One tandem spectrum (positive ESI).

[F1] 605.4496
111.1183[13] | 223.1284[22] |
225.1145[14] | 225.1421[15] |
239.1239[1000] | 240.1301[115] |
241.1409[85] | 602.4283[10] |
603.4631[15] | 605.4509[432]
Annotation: Candidate ion formulas, none certain: C35H61N2O6+ (score 0.15, explains 90%). Elutes at 580 s.

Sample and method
Source given for the study: animalia
MS platform: maXis
Preparation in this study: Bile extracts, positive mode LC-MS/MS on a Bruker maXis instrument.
Method: positive mode LC-MS/MS, maXis
Material: intestine
Study: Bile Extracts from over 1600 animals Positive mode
Tags: Bile Acids, Animals, Bile Salts
Repository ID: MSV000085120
